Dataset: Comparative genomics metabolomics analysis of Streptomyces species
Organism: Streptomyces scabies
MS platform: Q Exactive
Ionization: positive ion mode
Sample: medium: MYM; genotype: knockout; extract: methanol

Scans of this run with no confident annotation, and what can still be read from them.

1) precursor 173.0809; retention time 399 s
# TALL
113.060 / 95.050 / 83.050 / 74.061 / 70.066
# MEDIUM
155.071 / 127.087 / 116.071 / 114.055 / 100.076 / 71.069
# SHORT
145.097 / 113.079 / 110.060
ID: Mass differences fit H2O to 155.071, C2H4O2 to 113.060. By mass alone: 155.071 C8H11O3+, 127.087 C6H11N2O+, 116.071 C5H10NO2+, 114.055 C5H8NO2+, 113.060 C6H9O2+, 110.060 C6H8NO+, 100.076 C5H10NO+, 95.050 C6H7O+, 83.050 C5H7O+, 70.066 C4H8N+. No confident formula. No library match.

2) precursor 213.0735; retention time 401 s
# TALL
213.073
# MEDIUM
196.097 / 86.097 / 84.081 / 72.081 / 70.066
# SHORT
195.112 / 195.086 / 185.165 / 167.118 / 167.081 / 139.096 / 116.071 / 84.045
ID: By mass alone: 84.045 C4H6NO+, 70.066 C4H8N+. No confident formula. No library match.

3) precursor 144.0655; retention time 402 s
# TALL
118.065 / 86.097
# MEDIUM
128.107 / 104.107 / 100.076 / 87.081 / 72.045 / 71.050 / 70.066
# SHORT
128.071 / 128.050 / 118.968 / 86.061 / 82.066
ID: Ion formula C6H10NO3+; adduct and structure open. This scan alone may not settle the call. Some main peaks are unassigned, so the spectrum may be mixed.
